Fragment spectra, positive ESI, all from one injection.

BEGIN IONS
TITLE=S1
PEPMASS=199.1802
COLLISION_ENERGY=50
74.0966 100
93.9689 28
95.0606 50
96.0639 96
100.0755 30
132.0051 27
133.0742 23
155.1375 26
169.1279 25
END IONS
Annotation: Main product ions: 100.0755 C5H10NO+, 95.0606 C5H7N2+, 74.0966 C4H12N+. Ion C11H23N2O+, likely [M+H]+ of C11H22N2O; structure open. Some main peaks are unassigned, so the spectrum may be mixed. The spectrum may be mixed. It comes off at 10.9 min.

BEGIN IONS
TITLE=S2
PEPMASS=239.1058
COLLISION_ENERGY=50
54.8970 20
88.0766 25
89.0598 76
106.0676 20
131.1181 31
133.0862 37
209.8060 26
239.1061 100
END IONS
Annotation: Assigned ions: 133.0862 C6H13O3+, 131.1181 C6H15N2O+, 106.0676 C4H12NS+, 89.0598 C4H9O2+. Tentatively 4-(2-Hydroxyethyl)-1-piperazineethanesulfonic acid, O=S(=O)(O)CCN1CCN(CCO)CC1 (C8H18N2O4S, [M+H]+). The spectrum may be mixed. It comes off at 10.9 min.
Chance of each structure for C8H18N2O4S [M+H]+: 4-(2-Hydroxyethyl)-1-piperazineethanesulfonic acid, O=S(=O)(O)CCN1CCN(CCO)CC1, p=52%; something else, p=48%

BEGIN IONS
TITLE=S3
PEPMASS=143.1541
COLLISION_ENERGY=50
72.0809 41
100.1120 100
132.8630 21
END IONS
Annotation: Ion C8H19N2+, likely [M+H]+ of C8H18N2; structure open. It comes off at 10.9 min.

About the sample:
Sample origin: Homo sapiens (uninfected)
Instrument: Thermo Orbitrap Exploris 240
Health: uninfected
Treatment: vehicle (DMSO)
Time: 8 h
Material: red blood cells
Sample: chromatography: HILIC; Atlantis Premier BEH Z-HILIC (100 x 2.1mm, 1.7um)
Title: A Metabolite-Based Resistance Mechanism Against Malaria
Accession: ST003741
